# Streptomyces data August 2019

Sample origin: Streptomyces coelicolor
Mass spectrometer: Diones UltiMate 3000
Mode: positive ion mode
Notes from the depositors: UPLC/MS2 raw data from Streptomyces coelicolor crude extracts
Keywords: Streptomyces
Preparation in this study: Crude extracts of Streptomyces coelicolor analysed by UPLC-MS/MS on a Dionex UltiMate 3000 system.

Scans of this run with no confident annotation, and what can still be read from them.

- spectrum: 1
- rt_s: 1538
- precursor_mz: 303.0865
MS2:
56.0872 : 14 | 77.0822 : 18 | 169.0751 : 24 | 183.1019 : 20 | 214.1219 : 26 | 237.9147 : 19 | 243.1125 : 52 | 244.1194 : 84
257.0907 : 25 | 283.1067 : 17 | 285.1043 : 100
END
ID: Composition C16H15O6+; not identified further. This scan alone may not settle the call.

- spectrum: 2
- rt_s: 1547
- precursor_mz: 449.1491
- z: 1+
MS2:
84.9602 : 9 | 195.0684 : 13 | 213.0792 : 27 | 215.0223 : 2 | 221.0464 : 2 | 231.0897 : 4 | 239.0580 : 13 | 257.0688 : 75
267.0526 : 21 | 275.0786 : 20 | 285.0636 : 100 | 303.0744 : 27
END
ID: Likely iron adduct ion: FeC18H33O9+.

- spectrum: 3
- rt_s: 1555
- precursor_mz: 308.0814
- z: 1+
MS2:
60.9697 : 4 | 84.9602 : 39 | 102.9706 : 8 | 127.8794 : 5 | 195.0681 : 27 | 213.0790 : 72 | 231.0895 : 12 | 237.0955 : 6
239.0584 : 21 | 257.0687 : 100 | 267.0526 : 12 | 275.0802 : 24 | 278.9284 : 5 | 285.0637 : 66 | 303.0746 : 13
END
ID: Likely metal adduct ion.

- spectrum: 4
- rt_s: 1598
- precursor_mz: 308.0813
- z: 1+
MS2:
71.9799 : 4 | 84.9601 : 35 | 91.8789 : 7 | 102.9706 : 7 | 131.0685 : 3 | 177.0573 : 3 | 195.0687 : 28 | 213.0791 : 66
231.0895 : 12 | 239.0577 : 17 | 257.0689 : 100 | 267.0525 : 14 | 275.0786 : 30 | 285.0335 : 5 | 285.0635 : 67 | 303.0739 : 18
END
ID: Likely metal adduct ion.

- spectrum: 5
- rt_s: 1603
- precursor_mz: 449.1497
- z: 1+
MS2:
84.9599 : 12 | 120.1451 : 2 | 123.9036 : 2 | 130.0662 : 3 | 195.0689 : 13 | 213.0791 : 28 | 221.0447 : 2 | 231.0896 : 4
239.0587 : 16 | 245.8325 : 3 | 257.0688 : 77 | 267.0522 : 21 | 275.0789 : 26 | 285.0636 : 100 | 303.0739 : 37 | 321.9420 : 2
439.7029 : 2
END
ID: Likely iron adduct ion: FeC18H33O9+.

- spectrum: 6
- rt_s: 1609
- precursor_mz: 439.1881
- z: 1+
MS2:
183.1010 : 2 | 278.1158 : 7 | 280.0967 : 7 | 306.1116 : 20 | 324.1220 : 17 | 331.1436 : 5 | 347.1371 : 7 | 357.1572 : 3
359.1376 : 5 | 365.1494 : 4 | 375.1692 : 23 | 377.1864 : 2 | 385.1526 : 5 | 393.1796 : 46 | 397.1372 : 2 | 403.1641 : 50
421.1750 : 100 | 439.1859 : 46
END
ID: Tentative composition C24H27N2O6+.
Annotated peaks: 439.1859 C24H27N2O6+ (precursor); 421.1750 C24H25N2O5+ (loss of H2O); 403.1641 C24H23N2O4+ (loss of 2 H2O); 393.1796 C23H25N2O4+ (loss of CH2O2); 385.1526 C24H21N2O3+ (loss of 3 H2O); 375.1692 C23H23N2O3+ (loss of CH2O2 + H2O); 359.1376 C22H19N2O3+ (loss of C2H8O3); 347.1371 C21H19N2O3+ (loss of C3H8O3); 331.1436 C21H19N2O2+ (loss of C3H8O4); 324.1220 C19H18NO4+ (loss of C5H9NO2); 306.1116 C19H16NO3+ (loss of C5H11NO3); 280.0967 C17H14NO3+ (loss of C7H13NO3); 278.1158 C18H16NO2+ (loss of C6H11NO4)

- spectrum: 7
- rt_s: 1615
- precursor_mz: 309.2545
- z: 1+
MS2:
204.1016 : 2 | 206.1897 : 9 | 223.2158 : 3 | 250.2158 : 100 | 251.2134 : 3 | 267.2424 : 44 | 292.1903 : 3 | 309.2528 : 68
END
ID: Tentative composition C18H33N2O2+.
Possible structures for C18H32N2O2 [M+H]+ (probability): N-[4-[2-(4-acetamidocyclohexyl)ethyl]cyclohexyl]acetamide, CC(=O)NC1CCC(CCC2CCC(NC(C)=O)CC2)CC1, p=0.13; none of these, p=0.87
Annotated peaks: 309.2528 C18H33N2O2+ (precursor); 267.2424 C16H31N2O+ (loss of C2H2O); 250.2158 C16H28NO+ (loss of C2H5NO); 206.1897 C14H24N+ (loss of C4H9NO2)

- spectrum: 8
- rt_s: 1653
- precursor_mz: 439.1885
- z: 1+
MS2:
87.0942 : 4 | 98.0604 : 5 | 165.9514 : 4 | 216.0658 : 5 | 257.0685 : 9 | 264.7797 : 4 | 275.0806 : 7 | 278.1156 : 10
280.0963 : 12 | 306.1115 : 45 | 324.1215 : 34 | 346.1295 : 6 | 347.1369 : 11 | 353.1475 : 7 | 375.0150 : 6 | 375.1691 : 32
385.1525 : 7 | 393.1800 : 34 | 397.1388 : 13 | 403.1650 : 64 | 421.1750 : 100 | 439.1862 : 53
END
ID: Tentative composition C24H27N2O6+.
Annotated peaks: 439.1862 C24H27N2O6+ (precursor); 421.1750 C24H25N2O5+ (loss of H2O); 403.1650 C24H23N2O4+ (loss of 2 H2O); 397.1388 C21H21N2O6+ (loss of C3H6); 393.1800 C23H25N2O4+ (loss of CH2O2); 385.1525 C24H21N2O3+ (loss of 3 H2O); 375.1691 C23H23N2O3+ (loss of CH2O2 + H2O); 353.1475 C20H21N2O4+ (loss of C4H6O2); 347.1369 C21H19N2O3+ (loss of C3H8O3); 346.1295 C18H20NO6+ (loss of C6H7N); 324.1215 C19H18NO4+ (loss of C5H9NO2); 306.1115 C19H16NO3+ (loss of C5H11NO3); 280.0963 C17H14NO3+ (loss of C7H13NO3); 278.1156 C18H16NO2+ (loss of C6H11NO4); 275.0806 C17H11N2O2+ (loss of C7H16O4); 216.0658 C12H10NO3+; 98.0604 C5H8NO+

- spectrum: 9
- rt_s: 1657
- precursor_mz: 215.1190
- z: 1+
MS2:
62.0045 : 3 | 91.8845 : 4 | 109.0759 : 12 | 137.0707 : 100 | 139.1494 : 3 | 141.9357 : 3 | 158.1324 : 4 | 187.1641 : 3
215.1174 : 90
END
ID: Likely formula C13H14N2O ([M+H]+, ion C13H15N2O+).
Possible structures for C13H14N2O [M+H]+ (probability): Butrepyrazinone, Cc1nc(Cc2ccccc2)c(=O)[nH]c1C, p=0.16; 2-amino-3-benzyl-6-methyl-1H-pyridin-4-one, Cc1cc(=O)c(Cc2ccccc2)c(N)[nH]1, p=0.05; none of these, p=0.79
Annotated peaks: 215.1174 C13H15N2O+ (precursor); 137.0707 C7H9N2O+ (loss of C6H6); 109.0759 C6H9N2+ (loss of C7H6O)

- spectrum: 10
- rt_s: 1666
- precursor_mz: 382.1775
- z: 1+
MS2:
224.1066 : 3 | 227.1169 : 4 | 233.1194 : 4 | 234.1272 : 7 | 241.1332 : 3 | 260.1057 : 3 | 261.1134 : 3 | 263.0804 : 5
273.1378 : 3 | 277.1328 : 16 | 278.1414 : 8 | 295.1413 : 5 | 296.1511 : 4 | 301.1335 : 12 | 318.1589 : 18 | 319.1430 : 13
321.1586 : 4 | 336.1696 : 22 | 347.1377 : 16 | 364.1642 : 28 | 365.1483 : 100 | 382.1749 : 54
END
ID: Likely formula C21H23N3O4 ([M+H]+, ion C21H24N3O4+).
Annotated peaks: 382.1749 C21H24N3O4+ (precursor); 365.1483 C21H21N2O4+ (loss of NH3); 364.1642 C21H22N3O3+ (loss of H2O); 347.1377 C21H19N2O3+ (loss of H2O + NH3); 336.1696 C20H22N3O2+ (loss of CH2O2); 319.1430 C20H19N2O2+ (loss of CH5NO2); 318.1589 C20H20N3O+ (loss of CH2O2 + H2O); 301.1335 C20H17N2O+ (loss of CH7NO3); 295.1413 C18H19N2O2+ (loss of C3H5NO2); 277.1328 C18H17N2O+ (loss of C3H7NO3); 263.0804 C16H11N2O2+ (loss of C5H13NO2); 234.1272 C17H16N+ (loss of C4H8N2O4)

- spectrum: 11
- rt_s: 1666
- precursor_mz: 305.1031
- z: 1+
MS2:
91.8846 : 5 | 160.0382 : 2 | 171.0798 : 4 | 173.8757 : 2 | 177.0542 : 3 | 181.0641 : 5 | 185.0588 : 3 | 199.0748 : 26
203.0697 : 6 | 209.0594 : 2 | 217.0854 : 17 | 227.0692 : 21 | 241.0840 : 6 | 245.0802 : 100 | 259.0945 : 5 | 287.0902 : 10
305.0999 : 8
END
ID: Likely formula C16H16O6 ([M+H]+, ion C16H17O6+).
Possible structures for C16H16O6 [M+H]+ (probability): CC1(O)OC(CC(=O)O)CC2=Cc3cccc(O)c3C(=O)C21, p=0.10; none of these, p=0.90
Annotated peaks: 305.0999 C16H17O6+ (precursor); 287.0902 C16H15O5+ (loss of H2O); 259.0945 C15H15O4+ (loss of CH2O2); 245.0802 C14H13O4+ (loss of C2H4O2); 241.0840 C15H13O3+ (loss of CH2O2 + H2O); 227.0692 C14H11O3+ (loss of C2H6O3); 217.0854 C13H13O3+ (loss of C3H4O3); 203.0697 C12H11O3+ (loss of C4H6O3); 199.0748 C13H11O2+ (loss of C3H6O4); 181.0641 C13H9O+ (loss of C3H8O5)

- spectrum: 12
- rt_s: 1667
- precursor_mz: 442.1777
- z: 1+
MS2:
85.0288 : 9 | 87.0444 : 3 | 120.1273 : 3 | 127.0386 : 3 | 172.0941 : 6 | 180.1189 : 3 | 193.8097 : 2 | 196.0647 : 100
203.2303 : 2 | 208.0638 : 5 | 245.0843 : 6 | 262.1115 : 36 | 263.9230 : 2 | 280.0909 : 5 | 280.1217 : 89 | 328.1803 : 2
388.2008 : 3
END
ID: Losses from the precursor: C6H10O5 to 280.1217, C6H12O6 to 262.1115. By mass alone: 85.0288 C4H5O2+.

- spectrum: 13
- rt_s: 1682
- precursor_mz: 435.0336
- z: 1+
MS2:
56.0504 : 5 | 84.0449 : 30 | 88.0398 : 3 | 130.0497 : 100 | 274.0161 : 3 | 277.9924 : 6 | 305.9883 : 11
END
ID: Losses from the precursor: C5H7NO3 to 305.9883. By mass alone: 130.0497 C5H8NO3+, 84.0449 C4H6NO+. Commonly read as 84.0449 (glutamate or glutamine fragment), though other structures fit.

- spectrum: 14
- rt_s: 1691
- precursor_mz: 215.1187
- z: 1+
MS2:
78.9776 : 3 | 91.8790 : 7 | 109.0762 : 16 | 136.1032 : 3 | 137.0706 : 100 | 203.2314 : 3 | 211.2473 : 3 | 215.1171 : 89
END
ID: Likely formula C13H14N2O ([M+H]+, ion C13H15N2O+).
Possible structures for C13H14N2O [M+H]+ (probability): Butrepyrazinone, Cc1nc(Cc2ccccc2)c(=O)[nH]c1C, p=0.15; 2-amino-3-benzyl-6-methyl-1H-pyridin-4-one, Cc1cc(=O)c(Cc2ccccc2)c(N)[nH]1, p=0.03; none of these, p=0.82
Annotated peaks: 215.1171 C13H15N2O+ (precursor); 137.0706 C7H9N2O+ (loss of C6H6); 109.0762 C6H9N2+ (loss of C7H6O)

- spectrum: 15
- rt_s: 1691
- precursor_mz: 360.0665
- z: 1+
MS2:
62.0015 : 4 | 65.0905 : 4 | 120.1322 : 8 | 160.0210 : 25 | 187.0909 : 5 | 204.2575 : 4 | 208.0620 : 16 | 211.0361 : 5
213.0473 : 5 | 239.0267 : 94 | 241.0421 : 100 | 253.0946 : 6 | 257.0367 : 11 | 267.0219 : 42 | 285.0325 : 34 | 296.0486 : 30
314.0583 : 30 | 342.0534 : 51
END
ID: [M+H]+ of C16H13N3O5S, probably Indolokine A8, O=C(O)CNC(=O)C1=NC(C(=O)O)=C(c2c[nH]c3ccccc23)SC1.
Possible structures for C16H13N3O5S [M+H]+ (probability): Indolokine A8, O=C(O)CNC(=O)C1=NC(C(=O)O)=C(c2c[nH]c3ccccc23)SC1, p=0.73; none of these, p=0.27
Annotated peaks: 342.0534 C16H12N3O4S+ (loss of H2O); 314.0583 C15H12N3O3S+ (loss of CH2O2); 296.0486 C15H10N3O2S+ (loss of CH2O2 + H2O); 285.0325 C14H9N2O3S+ (loss of C2H5NO2); 257.0367 C13H9N2O2S+ (loss of C3H5NO3); 253.0946 C15H13N2O2+ (loss of CHNO3S); 241.0421 C13H9N2OS+ (loss of C3H5NO4); 239.0267 C13H7N2OS+ (loss of C3H7NO4); 213.0473 C12H9N2S+ (loss of C4H5NO5); 208.0620 C10H10NO4+ (loss of C6H4N2OS); 160.0210 C9H6NS+

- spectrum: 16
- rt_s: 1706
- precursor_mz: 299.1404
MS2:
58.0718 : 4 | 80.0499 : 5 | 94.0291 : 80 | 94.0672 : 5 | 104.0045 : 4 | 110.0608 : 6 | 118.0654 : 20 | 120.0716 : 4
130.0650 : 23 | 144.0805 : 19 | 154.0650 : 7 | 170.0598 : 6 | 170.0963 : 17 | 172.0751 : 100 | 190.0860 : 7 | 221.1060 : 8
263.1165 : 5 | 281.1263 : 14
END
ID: Likely formula C17H18N2O3 ([M+H]+, ion C17H19N2O3+).
Annotated peaks: 281.1263 C17H17N2O2+ (loss of H2O); 263.1165 C17H15N2O+ (loss of 2 H2O); 221.1060 C15H13N2+ (loss of C2H6O3); 190.0860 C11H12NO2+ (loss of C6H7NO); 172.0751 C11H10NO+ (loss of C6H9NO2); 170.0963 C12H12N+ (loss of C5H7NO3); 170.0598 C11H8NO+ (loss of C6H11NO2); 154.0650 C11H8N+ (loss of C6H11NO3); 144.0805 C10H10N+ (loss of C7H9NO3); 130.0650 C9H8N+ (loss of C8H11NO3); 118.0654 C8H8N+ (loss of C9H11NO3); 110.0608 C6H8NO+ (loss of C11H11NO2); 94.0291 C5H4NO+; 80.0499 C5H6N+

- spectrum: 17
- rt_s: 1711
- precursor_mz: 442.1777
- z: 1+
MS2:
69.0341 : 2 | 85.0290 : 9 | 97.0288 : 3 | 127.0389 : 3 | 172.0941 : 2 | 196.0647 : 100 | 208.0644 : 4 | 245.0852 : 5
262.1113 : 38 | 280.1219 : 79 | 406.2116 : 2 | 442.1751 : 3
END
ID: Candidate ion formulas, none certain: C26H24N3O4+ (score 0.21, explains 94%). Losses from the precursor: C6H10O5 to 280.1219, C6H12O6 to 262.1113. By mass alone: 85.0290 C4H5O2+.

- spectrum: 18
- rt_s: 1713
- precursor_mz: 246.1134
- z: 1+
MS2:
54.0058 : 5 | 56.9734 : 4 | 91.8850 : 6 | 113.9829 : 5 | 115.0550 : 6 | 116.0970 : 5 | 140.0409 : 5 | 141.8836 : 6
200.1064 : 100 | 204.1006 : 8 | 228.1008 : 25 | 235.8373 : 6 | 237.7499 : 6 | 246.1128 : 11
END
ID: Composition C14H16NO3+; not identified further. This scan alone may not settle the call.
Annotated peaks: 246.1128 C14H16NO3+ (precursor); 228.1008 C14H14NO2+ (loss of H2O); 204.1006 C12H14NO2+ (loss of C2H2O); 200.1064 C13H14NO+ (loss of CH2O2); 115.0550 C9H7+ (loss of C5H9NO3)

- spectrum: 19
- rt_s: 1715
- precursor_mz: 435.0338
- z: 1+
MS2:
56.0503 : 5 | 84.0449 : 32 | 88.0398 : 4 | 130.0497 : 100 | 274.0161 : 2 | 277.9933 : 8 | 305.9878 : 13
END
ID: Losses from the precursor: C5H7NO3 to 305.9878. By mass alone: 130.0497 C5H8NO3+, 84.0449 C4H6NO+, 56.0503 C3H6N+. Commonly read as 84.0449 (glutamate or glutamine fragment), though other structures fit.

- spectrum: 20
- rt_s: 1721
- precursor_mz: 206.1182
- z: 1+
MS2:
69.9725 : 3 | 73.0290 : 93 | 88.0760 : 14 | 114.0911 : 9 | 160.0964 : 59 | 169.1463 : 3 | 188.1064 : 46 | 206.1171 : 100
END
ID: Tentative composition C12H16NO2+.
Annotated peaks: 206.1171 C12H16NO2+ (precursor); 188.1064 C12H14NO+ (loss of H2O); 114.0911 C6H12NO+ (loss of C6H4O); 88.0760 C4H10NO+ (loss of C8H6O); 73.0290 C3H5O2+ (loss of C9H11N)

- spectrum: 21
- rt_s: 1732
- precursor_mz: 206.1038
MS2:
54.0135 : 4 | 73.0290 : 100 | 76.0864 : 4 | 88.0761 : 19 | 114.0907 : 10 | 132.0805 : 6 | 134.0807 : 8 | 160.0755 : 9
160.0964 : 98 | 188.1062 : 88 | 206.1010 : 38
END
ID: Likely formula C8H15NO5 ([M+H]+, ion C8H16NO5+). Class: Carboxylic acids and derivatives.
Possible structures for C8H15NO5 [M+H]+ (probability): O=COCCN(CCO)CCOC=O (in silico), p=0.12; none of these, p=0.88
Annotated peaks: 206.1010 C8H16NO5+ (precursor); 160.0964 C7H14NO3+ (loss of CH2O2); 134.0807 C5H12NO3+ (loss of C3H4O2); 114.0907 C6H12NO+ (loss of C2H4O4); 88.0761 C4H10NO+ (loss of C4H6O4); 73.0290 C3H5O2+ (loss of C5H11NO3)

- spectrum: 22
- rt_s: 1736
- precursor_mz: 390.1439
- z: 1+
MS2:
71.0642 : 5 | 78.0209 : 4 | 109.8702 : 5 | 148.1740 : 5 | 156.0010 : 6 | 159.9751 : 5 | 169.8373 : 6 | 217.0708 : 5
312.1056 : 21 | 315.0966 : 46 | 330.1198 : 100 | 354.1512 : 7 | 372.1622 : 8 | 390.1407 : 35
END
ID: Likely formula C20H21N3O4 ([M+Na]+, ion C20H21N3NaO4+). This ion alone may not settle the call.
Annotated peaks: 390.1407 C20H21N3NaO4+ (precursor); 330.1198 C18H17N3NaO2+ (loss of C2H4O2); 315.0966 C19H16NaO3+ (loss of CH5N3O)
